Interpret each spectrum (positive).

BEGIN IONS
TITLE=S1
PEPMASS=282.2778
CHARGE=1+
95.0850 8 C7H11+
97.0643 3 C6H9O+
97.1006 12 C7H13+
100.0752 5 C5H10NO+
107.0850 3 C8H11+
109.1008 7 C8H13+
111.0800 4 C7H11O+
111.1164 9 C8H15+
114.0909 10 C6H12NO+
121.1007 7 C9H13+
123.1165 4 C9H15+
125.0957 4 C8H13O+
125.1320 4 C9H17+
128.1066 8 C7H14NO+
135.1165 10 C10H15+
137.1322 3 C10H17+
139.1112 4 C9H15O+
142.1222 6 C8H16NO+
149.1320 10 C11H17+
151.1478 3 C11H19+
153.1269 4 C10H17O+
156.1377 5 C9H18NO+
163.1477 7
165.1635 2 C12H21+
167.1425 2 C11H19O+
170.1537 4 C10H20NO+
177.1634 4
184.1691 3 C11H22NO+
191.1794 3
198.1847 3 C12H24NO+
209.1892 2 C14H25O+
212.2006 3 C13H26NO+
226.2159 3 C14H28NO+
247.2414 32 C18H31+
265.2517 29 C18H33O+
282.2784 100 C18H36NO+ (precursor)
END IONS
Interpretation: A weak lead: FA 18:1 amide, C18H35NO, [M+H]+. Estimated probability 0.53. Eluted at 24.5 min.

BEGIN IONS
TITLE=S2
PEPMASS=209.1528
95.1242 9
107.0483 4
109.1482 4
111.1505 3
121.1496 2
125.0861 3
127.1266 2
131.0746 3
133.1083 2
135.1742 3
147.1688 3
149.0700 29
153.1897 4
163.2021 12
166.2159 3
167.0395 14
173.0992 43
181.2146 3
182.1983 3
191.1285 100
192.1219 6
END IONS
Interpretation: The ion is C13H21O2+. This scan alone may not settle the call. Much of the strong signal is not assigned to this ion. Eluted at 24.3 min.

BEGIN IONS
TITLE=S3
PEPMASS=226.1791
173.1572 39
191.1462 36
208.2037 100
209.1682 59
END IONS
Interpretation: The ion is C13H24NO2+. This ion alone may not settle the call. Much of the strong signal is not assigned to this ion. Eluted at 24.2 min.

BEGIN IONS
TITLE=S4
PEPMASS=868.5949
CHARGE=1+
99.0435 3
111.0436 3
133.0855 6 C6H13O3+
155.0699 3
171.1376 13 C10H19O2+
227.2001 14 C14H27O2+
309.2778 100 C20H37O2+
END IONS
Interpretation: Likely formula C44H82O15 ([M+NH4]+, ion C44H86NO15+). Estimated probability 0.74. Eluted at 24.0 min.
Possible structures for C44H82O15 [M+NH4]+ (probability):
CCCCCCCCC=CCCCCCCCC(=O)OCCOCCOCCOCCOCCOCCOCCOCCOCCOCCOC(=O)CCCCC(=O)O (in silico), p=17%
other, p=83%

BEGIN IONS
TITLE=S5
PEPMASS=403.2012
109.1008 3
123.1162 3
149.0593 4
283.2622 3
291.0771 50 C15H16O4P+
347.1393 100 C19H24O4P+
403.2021 83 C23H32O4P+ (precursor)
END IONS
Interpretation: Best ion formula, uncertain: C23H32O4P+. Estimated probability 0.67. Eluted at 24.5 min.
Possible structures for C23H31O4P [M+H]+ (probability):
Cc1cc2c(c(C(C)(C)C)c1)OP(=O)(O)Oc1c(cc(C)cc1C(C)(C)C)C2, p=46%
other, p=54%

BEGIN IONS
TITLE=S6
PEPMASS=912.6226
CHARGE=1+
99.0435 3
111.0436 3
133.0855 7 C6H13O3+
155.0698 3
171.1375 19 C10H19O2+
199.1687 3
227.1999 20 C14H27O2+
309.2776 100 C20H37O2+
END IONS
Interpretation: Likely formula C46H86O16 ([M+NH4]+, ion C46H90NO16+). Estimated probability 0.82. Eluted at 23.8 min.
Possible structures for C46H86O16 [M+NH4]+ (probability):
CCCCCCCCC=CCCCCCCCC(=O)OCCOCCOCCOCCOCCOCCOCCOCCOCCOCCOCCOC(=O)CCCCC(=O)O (in silico), p=16%
other, p=84%

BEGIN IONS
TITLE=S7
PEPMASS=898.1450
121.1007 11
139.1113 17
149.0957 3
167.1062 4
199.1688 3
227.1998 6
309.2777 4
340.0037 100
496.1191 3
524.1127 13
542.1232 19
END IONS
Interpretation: Low-mass fragments fit 139.1113 C9H15O+, 121.1007 C9H13+. Eluted at 23.8 min.

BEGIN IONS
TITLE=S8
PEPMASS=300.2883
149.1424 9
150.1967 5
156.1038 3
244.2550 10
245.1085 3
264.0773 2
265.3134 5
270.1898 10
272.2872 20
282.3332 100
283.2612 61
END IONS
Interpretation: The ion is C18H38NO2+. Eluted at 23.8 min.

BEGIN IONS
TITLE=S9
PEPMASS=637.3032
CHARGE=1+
337.0227 6 C11H15O8P2+
393.0851 16 C15H23O8P2+
469.1167 4
525.1786 36 C25H35O8P2+
581.2408 100 C29H43O8P2+
637.3033 14 C33H51O8P2+ (precursor)
END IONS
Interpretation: Best ion formula, uncertain: C33H51O8P2+. This ion alone may not settle the call. Estimated probability 0.72. Eluted at 24.1 min.

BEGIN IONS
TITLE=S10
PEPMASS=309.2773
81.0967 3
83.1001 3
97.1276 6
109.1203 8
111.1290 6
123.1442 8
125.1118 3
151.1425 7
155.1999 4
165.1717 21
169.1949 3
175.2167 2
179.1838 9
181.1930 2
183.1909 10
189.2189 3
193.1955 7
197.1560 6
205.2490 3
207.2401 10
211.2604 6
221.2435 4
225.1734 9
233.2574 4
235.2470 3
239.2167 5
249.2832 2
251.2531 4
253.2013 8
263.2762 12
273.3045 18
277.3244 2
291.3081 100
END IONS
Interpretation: Best ion formula, uncertain: C20H37O2+. Much of the strong signal is not assigned to this ion. Eluted at 23.7 min.

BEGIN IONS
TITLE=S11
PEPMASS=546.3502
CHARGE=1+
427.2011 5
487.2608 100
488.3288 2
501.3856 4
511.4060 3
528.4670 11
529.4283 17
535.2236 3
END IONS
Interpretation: Best ion formula, uncertain: C26H54NNaO7P+. This scan alone may not settle the call. Much of the strong signal is not assigned to this ion. Eluted at 24.3 min.

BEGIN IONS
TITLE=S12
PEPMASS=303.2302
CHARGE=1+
107.0961 5
123.1403 2
135.1152 4
149.0811 12
163.1953 4
173.1955 4
189.2084 2
191.1173 21
201.1268 100 C14H17O+
203.1969 3
205.1492 4
215.2609 3
217.2327 7
219.1694 19
229.2920 3
233.1992 14
247.1943 5
285.2724 26
286.3389 4
END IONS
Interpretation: Best ion formula, uncertain: C20H31O2+. Estimated probability 0.83. Eluted at 23.5 min.

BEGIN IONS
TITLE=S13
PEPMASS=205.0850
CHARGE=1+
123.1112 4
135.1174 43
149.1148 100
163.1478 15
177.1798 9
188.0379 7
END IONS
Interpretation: The ion is C12H13O3+. This scan alone may not settle the call. Much of the strong signal is not assigned to this ion. Eluted at 23.7 min.

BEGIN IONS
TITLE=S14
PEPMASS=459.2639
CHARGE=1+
291.0774 25 C15H16O4P+
347.1396 76 C19H24O4P+
403.2024 100 C23H32O4P+
END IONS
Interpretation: Best ion formula, uncertain: C27H40O4P+. Estimated probability 0.54. Eluted at 24.4 min.

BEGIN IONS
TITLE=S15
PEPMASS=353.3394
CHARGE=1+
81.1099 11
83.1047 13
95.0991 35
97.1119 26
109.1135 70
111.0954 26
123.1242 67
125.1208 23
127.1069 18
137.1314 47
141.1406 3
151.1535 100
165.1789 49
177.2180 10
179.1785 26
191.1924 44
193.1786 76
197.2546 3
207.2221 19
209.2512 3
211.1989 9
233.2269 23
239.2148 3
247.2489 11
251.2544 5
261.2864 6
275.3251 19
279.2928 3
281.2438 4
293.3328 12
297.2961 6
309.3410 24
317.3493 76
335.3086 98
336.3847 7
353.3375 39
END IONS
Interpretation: The ion is C23H45O2+. This scan alone may not settle the call. Much of the strong signal is not assigned to this ion. Eluted at 24.0 min.

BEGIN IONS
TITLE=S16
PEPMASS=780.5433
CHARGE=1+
99.0435 3
111.0436 3
133.0855 4
155.0698 2
171.1375 13 C10H19O2+
227.1999 13 C14H27O2+
309.2775 100 C20H37O2+
END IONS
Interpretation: Likely formula C40H74O13 ([M+NH4]+, ion C40H78NO13+). Estimated probability 0.83. Eluted at 24.4 min.
Possible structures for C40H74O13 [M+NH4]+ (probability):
CCCCCCCCC=CCCCCCCCC(=O)OCCOCCOCCOCCOCCOCCOCCOCCOC(=O)CCCCC(=O)O (in silico), p=19%
other, p=81%

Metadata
Organism or sample type: Homo sapiens
Mass spectrometer: LTQ Orbitrap Velos
Study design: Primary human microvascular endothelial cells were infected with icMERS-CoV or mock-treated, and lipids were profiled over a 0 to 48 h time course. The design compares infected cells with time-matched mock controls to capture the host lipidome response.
Treatment: icMERS-CoV infection
Method: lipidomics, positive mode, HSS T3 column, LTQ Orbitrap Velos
Extract: MPLEx chloroform phase (lipids)
Material: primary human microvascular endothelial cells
Time: 24 h
Dataset: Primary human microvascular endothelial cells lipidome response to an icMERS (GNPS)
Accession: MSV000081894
